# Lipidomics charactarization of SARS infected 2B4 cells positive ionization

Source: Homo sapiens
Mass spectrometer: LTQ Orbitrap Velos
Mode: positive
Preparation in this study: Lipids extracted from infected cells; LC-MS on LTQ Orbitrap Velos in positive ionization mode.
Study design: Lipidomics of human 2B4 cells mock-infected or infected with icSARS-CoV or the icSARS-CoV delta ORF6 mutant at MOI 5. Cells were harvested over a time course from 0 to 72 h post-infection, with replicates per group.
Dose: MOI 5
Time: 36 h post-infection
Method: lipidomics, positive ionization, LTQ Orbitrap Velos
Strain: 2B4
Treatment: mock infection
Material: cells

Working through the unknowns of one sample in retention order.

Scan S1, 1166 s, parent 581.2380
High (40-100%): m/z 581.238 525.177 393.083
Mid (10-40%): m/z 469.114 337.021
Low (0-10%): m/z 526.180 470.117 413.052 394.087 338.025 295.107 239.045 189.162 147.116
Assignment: Mass differences fit C4H8 to 525.177. Low-mass fragments fit 147.116 C11H15+. No confident formula. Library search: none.

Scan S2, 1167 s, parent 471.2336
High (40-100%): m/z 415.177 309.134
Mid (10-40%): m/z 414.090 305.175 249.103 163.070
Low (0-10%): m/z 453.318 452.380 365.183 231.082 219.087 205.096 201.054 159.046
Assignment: Ion formula C27H35O7+; adduct and structure open. This scan alone may not settle the call.

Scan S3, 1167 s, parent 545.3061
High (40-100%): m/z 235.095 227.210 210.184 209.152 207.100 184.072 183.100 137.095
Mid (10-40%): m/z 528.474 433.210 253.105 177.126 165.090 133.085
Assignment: Low-mass fragments fit 137.095 C9H13O+, 133.085 C6H13O3+. Commonly read as 133.085 (polyethylene glycol unit), though other structures fit. No confident formula. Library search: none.

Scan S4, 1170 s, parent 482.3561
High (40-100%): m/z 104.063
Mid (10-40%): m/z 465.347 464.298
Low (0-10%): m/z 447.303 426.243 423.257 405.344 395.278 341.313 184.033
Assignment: Ion formula C24H53NO6P+; adduct and structure open. This scan alone may not settle the call.

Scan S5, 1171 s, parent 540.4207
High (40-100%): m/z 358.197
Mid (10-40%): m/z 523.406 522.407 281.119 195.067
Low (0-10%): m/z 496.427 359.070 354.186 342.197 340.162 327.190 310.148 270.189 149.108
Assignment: Ion formula probably C31H58NO6+. This scan alone may not settle the call.

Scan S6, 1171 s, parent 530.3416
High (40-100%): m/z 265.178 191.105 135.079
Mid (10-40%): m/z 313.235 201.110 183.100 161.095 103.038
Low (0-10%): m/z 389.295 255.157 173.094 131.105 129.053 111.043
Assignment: Low-mass fragments fit 135.079 C9H11O+, 131.105 C7H15O2+, 129.053 C6H9O3+, 111.043 C6H7O2+, 103.038 C4H7O3+. Ranked ion formulas (unconfirmed): C31H48NO6+ (87% of fragment height). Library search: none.

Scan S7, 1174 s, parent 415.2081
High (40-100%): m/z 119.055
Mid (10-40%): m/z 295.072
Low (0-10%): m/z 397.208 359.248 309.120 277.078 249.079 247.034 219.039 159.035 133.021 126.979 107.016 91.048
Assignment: Ion formula C24H31O6+; adduct and structure open. This scan alone may not settle the call.

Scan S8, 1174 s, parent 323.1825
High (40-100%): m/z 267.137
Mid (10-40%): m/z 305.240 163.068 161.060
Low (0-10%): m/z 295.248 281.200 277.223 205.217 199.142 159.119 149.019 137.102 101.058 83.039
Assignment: Ion formula probably C18H27O5+. This scan alone may not settle the call.
